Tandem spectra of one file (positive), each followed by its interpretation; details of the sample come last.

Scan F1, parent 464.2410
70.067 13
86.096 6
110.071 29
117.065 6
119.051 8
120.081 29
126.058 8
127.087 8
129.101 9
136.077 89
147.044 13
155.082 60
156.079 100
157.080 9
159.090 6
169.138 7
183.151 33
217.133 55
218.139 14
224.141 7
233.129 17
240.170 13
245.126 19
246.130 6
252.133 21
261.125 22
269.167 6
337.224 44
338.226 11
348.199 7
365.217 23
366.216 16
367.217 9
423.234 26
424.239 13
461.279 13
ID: Low-mass fragments fit 155.082 C7H11N2O2+, 127.087 C6H11N2O+, 120.081 C8H10N+, 110.071 C5H8N3+. Commonly read as 120.081 (phenylalanine immonium), 110.071 (histidine immonium), though other structures fit. Elutes at 234 s.

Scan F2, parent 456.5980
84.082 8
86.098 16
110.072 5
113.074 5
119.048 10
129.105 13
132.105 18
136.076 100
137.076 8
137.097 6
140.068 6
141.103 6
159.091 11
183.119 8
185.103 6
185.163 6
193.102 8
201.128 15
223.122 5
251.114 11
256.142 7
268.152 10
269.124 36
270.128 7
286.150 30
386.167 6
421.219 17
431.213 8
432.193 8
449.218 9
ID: Low-mass fragments fit 159.091 C10H11N2+, 141.103 C7H13N2O+, 137.097 C9H13O+, 84.082 C5H10N+. Elutes at 236 s.

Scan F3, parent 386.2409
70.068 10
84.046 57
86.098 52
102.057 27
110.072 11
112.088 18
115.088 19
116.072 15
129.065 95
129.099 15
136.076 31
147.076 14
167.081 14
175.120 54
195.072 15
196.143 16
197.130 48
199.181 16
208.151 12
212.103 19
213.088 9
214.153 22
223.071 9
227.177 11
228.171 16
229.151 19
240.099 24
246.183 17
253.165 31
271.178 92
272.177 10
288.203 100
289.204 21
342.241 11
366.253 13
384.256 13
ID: Low-mass fragments fit 129.065 C5H9N2O2+, 116.072 C5H10NO2+. Candidate ion formulas, none certain: C17H32N5O5+ (score 0.11, explains 68%). Elutes at 239 s.

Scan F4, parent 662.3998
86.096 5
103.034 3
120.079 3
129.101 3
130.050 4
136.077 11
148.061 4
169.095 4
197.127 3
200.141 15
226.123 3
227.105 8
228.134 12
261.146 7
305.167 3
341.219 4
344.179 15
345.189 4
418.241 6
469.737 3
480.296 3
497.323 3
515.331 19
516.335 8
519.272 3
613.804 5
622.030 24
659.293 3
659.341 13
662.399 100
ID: Low-mass fragments fit 136.077 C8H10NO+, 130.050 C5H8NO3+, 86.096 C5H12N+. Commonly read as 136.077 (tyrosine immonium), 86.096 (leucine or isoleucine immonium), though other structures fit. Elutes at 239 s.

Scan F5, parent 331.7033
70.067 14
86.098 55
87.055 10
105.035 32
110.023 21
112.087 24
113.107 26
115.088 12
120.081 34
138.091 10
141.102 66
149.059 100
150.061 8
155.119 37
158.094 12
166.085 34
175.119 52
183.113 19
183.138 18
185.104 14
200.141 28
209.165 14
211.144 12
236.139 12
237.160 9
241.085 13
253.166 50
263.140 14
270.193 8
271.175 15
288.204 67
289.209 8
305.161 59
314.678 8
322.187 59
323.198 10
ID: Low-mass fragments fit 120.081 C8H10N+, 115.088 C5H11N2O+, 113.107 C6H13N2+, 112.087 C5H10N3+, 110.023 C5H4NO2+, 87.055 C3H7N2O+. Commonly read as 120.081 (phenylalanine immonium), though other structures fit. Elutes at 240 s.

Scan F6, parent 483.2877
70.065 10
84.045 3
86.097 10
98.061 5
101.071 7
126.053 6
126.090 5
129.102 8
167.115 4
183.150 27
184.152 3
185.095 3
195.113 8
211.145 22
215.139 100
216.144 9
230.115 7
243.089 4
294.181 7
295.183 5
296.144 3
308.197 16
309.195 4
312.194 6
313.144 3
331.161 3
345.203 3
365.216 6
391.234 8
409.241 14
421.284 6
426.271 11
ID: Low-mass fragments fit 101.071 C4H9N2O+, 98.061 C5H8NO+, 86.097 C5H12N+, 70.065 C4H8N+. Elutes at 240 s.

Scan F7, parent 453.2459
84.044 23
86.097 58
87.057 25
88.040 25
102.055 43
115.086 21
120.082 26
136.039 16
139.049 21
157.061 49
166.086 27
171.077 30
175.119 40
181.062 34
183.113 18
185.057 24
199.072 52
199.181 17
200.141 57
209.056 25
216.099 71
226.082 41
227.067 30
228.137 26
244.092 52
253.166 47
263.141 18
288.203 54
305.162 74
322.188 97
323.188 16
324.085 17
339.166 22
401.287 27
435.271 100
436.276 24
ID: Low-mass fragments fit 171.077 C7H11N2O3+, 157.061 C6H9N2O3+, 115.086 C5H11N2O+, 102.055 C4H8NO2+, 88.040 C3H6NO2+, 86.097 C5H12N+, 84.044 C4H6NO+. Commonly read as 86.097 (leucine or isoleucine immonium), 84.044 (glutamate or glutamine fragment), though other structures fit. Elutes at 242 s.

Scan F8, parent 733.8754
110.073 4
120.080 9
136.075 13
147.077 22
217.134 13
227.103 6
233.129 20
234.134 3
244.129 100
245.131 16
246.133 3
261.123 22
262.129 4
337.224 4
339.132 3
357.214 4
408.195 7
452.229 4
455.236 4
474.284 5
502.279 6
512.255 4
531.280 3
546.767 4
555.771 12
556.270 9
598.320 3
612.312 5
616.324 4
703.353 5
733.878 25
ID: Low-mass fragments fit 147.077 C5H11N2O3+, 120.080 C8H10N+. Elutes at 242 s.

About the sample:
Source given for the study: food metagenome
MS platform: maXis
Study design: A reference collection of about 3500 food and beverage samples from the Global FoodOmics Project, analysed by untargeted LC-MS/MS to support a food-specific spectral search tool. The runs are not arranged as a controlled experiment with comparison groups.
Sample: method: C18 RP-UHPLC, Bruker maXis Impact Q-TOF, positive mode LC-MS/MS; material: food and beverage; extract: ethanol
Data set: Global Foodomics dataset 3500
